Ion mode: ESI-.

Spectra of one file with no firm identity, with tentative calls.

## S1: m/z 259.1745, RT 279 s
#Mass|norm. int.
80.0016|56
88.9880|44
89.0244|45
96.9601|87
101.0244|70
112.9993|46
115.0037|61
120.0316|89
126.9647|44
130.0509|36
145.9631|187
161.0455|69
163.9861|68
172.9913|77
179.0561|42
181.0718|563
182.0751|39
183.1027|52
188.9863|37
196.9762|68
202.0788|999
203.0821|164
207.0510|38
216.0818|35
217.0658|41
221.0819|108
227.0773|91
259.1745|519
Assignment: Composition C13H24NO4-; not identified further. What was isolated is the M+1 isotope of that ion.

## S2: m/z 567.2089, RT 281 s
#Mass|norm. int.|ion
117.0194|383|C4H5O4-
202.0788|81|
286.1209|70|C17H18O4-•
301.1447|155|C18H21O4-
417.1557|73|C22H25O8-
419.1710|115|C22H27O8-
445.1504|369|C23H25O9-
503.1919|78|C26H31O10- (CH2O2 + H2O lost)
567.2084|999|C27H35O13- (precursor)
Assignment: Ion formula probably C27H35O13-.

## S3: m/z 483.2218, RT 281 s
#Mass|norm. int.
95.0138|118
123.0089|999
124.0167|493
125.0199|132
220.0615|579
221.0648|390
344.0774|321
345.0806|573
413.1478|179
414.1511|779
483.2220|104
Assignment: Ion formula probably C27H32NO7-. What was isolated is the M+1 isotope of that ion.

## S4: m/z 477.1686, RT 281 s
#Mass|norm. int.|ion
202.0788|274|
213.0920|332|C14H13O2-
441.1914|999|C25H29O7- (HCl lost)
Assignment: Ion formula probably C25H30ClO7-.

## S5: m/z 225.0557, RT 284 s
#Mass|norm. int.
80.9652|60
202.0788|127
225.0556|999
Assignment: Composition C14H9O3-; not identified further. Possibly formed in the source.

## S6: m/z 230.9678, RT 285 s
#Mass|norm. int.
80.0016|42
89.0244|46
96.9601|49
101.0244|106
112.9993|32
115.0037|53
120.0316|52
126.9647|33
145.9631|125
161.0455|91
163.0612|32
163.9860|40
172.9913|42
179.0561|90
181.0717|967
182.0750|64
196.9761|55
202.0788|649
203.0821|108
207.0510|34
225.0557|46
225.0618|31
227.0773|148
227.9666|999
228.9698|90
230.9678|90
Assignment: No formula scored well. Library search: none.

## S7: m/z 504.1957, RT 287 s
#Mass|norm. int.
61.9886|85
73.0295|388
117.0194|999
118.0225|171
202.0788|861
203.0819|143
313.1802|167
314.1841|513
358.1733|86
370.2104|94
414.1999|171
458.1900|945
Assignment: Composition C26H31O10-; not identified further. What was isolated is the M+1 isotope of that ion.

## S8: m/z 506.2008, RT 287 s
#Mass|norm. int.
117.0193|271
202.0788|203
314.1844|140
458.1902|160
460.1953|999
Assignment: Losses from the precursor: CH2O2 to 460.1953. Small ions: 117.0193 C4H5O4-. No formula scored well. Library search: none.

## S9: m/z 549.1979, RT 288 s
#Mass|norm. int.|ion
72.9931|999|C2HO3-
91.0036|401|C2H3O4-
202.0788|90|
Assignment: Ion formula probably C27H33O12-.

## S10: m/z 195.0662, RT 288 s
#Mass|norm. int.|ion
136.0530|288|C8H8O2-•
151.0765|314|C9H11O2- (CO2 lost)
195.0664|999|C10H11O4- (precursor)
Assignment: Composition C10H11O4-; not identified further. Likely class: Phenylpropanoic acids.

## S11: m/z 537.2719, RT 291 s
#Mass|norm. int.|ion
119.0504|153|C8H7O-
228.1718|113|C11H22N3O2-
325.1883|107|C15H25N4O4-
537.2726|999|C29H37N4O6- (precursor)
Assignment: Ion formula probably C29H37N4O6-. Likely class: Carboxylic acids and derivatives.

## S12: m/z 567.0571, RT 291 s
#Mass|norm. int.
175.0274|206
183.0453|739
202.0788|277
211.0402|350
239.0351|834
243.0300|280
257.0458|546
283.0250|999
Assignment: Composition C30H15O12-; not identified further.

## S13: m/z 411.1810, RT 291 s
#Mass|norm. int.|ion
202.0788|56|
367.1907|58|C23H27O4- (CO2 lost)
411.1808|999|C24H27O6- (precursor)
Assignment: Ion C24H27O6-, likely [M-H]- of C24H28O6; structure open. This scan alone may not settle the call.

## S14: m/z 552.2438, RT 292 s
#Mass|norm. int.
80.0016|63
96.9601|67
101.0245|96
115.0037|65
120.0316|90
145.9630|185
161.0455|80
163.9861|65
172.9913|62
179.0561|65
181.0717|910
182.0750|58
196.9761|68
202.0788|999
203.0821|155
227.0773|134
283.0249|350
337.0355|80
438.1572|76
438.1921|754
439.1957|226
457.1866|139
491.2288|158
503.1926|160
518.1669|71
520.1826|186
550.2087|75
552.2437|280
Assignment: Ion C30H35N2O8-, likely [M-H]- of C30H36N2O8; structure open. What was isolated is the M+1 isotope of that ion.

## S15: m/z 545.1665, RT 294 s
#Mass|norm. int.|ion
88.9880|999|C2HO4-
89.0244|291|C3H5O3-
272.1867|280|
Assignment: Ion formula probably C27H29O12-.

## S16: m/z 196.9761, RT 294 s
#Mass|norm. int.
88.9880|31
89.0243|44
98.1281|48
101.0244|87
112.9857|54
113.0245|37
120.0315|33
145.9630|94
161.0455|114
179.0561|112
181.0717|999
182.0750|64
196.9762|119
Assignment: Composition C4H5O7S-; not identified further. This scan alone may not settle the call. Some main peaks are unassigned, so the spectrum may be mixed.

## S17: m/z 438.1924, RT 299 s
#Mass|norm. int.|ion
175.0276|999|C9H5NO3-•
369.1214|654|C20H19NO6-•
438.1927|950|C25H28NO6- (precursor)
Assignment: Ion C25H28NO6-, likely [M-H]- of C25H29NO6; structure open. This scan alone may not settle the call.

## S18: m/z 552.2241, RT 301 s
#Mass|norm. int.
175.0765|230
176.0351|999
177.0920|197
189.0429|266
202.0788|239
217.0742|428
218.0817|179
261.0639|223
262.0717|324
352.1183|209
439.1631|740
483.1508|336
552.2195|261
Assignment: Formula candidates: C30H34NO9- (92% of fragment height). If right, neutral C30H35NO9, [M-H]-. Assuming C30H34NO9-: assigned ions: 352.1183 C20H18NO5-, 262.0717 C13H12NO5-, 218.0817 C12H12NO3-, 177.0920 C11H13O2-, 176.0351 C9H6NO3-, 175.0765 C11H11O2-. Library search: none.

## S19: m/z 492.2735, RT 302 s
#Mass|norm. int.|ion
78.9591|371|O3P-
140.0120|145|C2H7NO4P-
171.1028|248|C9H15O3-
196.0381|151|C5H11NO5P-
202.0788|196|
277.2175|304|C18H29O2-
295.2280|645|C18H31O3-
492.2736|999|C23H43NO8P- (precursor)
Assignment: Composition C23H43NO8P-; not identified further. Likely class: Glycerophospholipids. This scan alone may not settle the call.
